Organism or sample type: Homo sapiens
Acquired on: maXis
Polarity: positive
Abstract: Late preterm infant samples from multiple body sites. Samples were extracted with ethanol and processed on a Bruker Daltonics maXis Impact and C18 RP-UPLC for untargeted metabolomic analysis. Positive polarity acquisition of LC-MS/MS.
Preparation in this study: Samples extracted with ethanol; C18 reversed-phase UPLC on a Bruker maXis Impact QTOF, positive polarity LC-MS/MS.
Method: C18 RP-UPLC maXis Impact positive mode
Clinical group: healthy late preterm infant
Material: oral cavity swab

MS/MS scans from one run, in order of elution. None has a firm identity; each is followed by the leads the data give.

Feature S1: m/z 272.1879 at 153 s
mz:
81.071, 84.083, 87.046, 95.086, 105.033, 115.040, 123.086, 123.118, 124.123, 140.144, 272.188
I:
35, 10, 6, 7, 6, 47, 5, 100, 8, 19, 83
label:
C6H9+, C5H10N+, C4H7O2+, C7H11+, C7H5O+, C5H7O3+, -, C9H15+, -, C9H18N+, C14H26NO4+ precursor
Assignment: [M+H]+ of C14H25NO4; a weak lead is COC(=O)CCC(=O)OC1CC(C)(C)NC(C)(C)C1 or something close to it.
Possible structures for C14H25NO4 [M+H]+ (probability): COC(=O)CCC(=O)OC1CC(C)(C)NC(C)(C)C1, p=38%; CC1(C)CC(OC(=O)CCCC(=O)O)CC(C)(C)N1, p=37%; none of these, p=25%

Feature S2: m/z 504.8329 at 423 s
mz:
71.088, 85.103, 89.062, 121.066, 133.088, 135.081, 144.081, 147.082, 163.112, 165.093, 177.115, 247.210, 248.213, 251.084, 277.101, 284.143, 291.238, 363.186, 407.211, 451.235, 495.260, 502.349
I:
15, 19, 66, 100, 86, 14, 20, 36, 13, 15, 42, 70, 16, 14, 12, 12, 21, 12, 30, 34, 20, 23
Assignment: Small ions: 89.062 C4H9O2+, 85.103 C6H13+.

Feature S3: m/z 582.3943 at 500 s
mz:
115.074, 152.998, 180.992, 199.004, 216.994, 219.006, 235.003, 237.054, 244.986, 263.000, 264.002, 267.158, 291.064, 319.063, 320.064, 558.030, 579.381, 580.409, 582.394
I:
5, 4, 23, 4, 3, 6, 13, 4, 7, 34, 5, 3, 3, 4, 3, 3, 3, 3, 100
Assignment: Tentative formulas, best first: C32H57NO6P+ (88% of fragment height).

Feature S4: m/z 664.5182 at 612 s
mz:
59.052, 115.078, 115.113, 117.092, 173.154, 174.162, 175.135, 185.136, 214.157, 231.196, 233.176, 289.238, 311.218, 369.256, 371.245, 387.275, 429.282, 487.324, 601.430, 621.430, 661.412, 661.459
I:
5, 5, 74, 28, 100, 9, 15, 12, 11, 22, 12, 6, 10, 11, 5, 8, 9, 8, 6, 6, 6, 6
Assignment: Small ions: 174.162 C8H20N3O+, 115.078 C6H11O2+. Tentative formulas, best first: C39H70NO7+ (78% of fragment height).

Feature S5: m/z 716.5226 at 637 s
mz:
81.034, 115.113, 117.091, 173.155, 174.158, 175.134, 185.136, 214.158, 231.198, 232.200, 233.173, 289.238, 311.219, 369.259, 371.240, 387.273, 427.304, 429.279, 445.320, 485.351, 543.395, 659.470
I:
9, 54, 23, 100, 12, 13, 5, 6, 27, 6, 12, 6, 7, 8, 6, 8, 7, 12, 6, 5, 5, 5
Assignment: Tentative formulas, best first: C46H70NO5+ (92% of fragment height).
